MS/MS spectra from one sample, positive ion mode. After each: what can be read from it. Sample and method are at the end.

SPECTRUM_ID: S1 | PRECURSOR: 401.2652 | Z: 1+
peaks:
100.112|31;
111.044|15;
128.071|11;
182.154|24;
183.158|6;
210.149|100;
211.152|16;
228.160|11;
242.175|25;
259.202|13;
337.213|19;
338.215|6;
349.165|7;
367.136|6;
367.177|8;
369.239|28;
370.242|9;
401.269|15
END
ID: By mass alone: 100.112 C6H14N+. Elutes at 383 s.

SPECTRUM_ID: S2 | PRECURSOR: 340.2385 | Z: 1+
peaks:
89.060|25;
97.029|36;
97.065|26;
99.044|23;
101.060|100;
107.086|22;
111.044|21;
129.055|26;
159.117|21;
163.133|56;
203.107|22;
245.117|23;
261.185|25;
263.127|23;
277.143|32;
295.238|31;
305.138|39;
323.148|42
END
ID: By mass alone: 163.133 C8H19O3+, 159.117 C12H15+, 107.086 C8H11+, 89.060 C4H9O2+. Elutes at 391 s.

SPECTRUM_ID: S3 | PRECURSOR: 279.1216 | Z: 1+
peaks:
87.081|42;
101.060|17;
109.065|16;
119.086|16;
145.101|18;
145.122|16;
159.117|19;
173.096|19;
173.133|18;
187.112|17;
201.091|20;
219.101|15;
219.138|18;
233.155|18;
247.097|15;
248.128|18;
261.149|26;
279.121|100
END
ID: By mass alone: 173.133 C13H17+, 159.117 C12H15+, 145.101 C11H13+, 119.086 C9H11+. Elutes at 394 s.

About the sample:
Source given for the study: environmental samples
Instrument: Q Exactive
Preparation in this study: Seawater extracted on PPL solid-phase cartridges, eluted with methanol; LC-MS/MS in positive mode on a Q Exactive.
Sample: method: positive mode; extract: PPL solid-phase extraction; material: seawater dissolved organic matter
Title: Marine DOM Hawaii K-Bay Survey
Keywords: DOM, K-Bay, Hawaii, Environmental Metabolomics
